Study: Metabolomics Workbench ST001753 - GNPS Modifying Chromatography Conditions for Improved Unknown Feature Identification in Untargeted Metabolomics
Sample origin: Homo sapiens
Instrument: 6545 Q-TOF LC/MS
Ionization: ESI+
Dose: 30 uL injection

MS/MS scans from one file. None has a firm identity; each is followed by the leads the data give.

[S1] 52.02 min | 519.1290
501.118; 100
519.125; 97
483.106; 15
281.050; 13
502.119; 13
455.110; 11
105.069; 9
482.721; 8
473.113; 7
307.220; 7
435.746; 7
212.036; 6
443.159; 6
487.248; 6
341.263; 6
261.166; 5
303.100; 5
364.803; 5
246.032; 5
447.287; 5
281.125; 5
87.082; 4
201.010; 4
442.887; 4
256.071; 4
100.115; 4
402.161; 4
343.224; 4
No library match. No confident formula. Losses from the precursor: H2O to 501.118, 2 H2O to 483.106, CH2O2 + H2O to 455.110. Low-mass fragments fit 105.069 C8H9+.

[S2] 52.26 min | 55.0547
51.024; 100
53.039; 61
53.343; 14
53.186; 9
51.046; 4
Ion formula probably C4H7+. May be an in-source fragment.

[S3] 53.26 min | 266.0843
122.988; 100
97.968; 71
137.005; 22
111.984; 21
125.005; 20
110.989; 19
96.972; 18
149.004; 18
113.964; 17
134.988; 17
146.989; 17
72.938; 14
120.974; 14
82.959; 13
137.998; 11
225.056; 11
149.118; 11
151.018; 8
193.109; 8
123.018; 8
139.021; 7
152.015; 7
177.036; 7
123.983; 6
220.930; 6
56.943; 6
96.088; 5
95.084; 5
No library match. No confident formula. Low-mass fragments fit 123.018 C5H3N2O2+.

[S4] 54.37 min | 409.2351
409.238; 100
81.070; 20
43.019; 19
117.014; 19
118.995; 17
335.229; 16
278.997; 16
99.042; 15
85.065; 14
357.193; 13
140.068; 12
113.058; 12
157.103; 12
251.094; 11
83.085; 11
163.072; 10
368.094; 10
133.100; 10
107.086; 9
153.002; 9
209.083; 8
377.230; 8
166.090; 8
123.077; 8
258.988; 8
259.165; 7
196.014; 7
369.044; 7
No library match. No confident formula. Low-mass fragments fit 107.086 C8H11+, 85.065 C5H9O+, 83.085 C6H11+, 81.070 C6H9+.

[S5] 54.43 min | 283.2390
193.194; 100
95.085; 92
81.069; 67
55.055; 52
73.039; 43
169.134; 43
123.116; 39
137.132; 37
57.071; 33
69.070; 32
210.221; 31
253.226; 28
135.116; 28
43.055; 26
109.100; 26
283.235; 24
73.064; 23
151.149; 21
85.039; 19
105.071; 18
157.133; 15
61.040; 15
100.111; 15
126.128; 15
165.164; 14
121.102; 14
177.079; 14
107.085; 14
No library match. Candidate ion formulas, none certain: C16H31N2O2+ (74% of fragment height). Low-mass fragments fit 165.164 C12H21+, 151.149 C11H19+, 137.132 C10H17+, 135.116 C10H15+, 126.128 C8H16N+, 123.116 C9H15+, 121.102 C9H13+, 107.085 C8H11+, 100.111 C6H14N+, 95.085 C7H11+, 81.069 C6H9+, 73.039 C2H5N2O+, 69.070 C5H9+, 55.055 C4H7+, 43.055 C3H7+.

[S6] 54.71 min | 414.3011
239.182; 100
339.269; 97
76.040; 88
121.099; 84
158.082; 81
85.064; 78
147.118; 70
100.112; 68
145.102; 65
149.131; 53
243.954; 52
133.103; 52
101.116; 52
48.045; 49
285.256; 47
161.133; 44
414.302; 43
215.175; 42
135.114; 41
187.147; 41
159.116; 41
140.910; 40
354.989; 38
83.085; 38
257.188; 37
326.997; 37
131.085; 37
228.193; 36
Ion formula probably C26H40NO3+.

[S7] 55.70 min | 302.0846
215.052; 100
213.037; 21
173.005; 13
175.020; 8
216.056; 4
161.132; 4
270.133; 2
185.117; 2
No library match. Candidate ion formulas, none certain: C16H16NO3S+ (76% of fragment height).

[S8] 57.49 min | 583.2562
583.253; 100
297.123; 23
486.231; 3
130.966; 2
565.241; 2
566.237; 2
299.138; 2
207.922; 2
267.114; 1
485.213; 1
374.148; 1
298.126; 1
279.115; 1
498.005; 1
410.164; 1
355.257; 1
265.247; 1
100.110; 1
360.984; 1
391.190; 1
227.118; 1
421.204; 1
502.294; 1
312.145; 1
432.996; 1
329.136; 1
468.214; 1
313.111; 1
Ion formula probably C33H35N4O6+.
Chance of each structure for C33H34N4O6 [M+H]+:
- C=CC1=C(C)C(=O)NC1=Cc1[nH]c(Cc2[nH]c3c(c2CCC(=O)O)C(C)C2=C(C=C)C(=O)NC2=C3)c(CCC(=O)O)c1C 16%
- something else 84%
Peak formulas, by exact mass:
- 227.118 C14H15N2O+
- 297.123 C17H17N2O3+
- 299.138 C17H19N2O3+
- 374.148 C22H20N3O3+
- 583.253 precursor
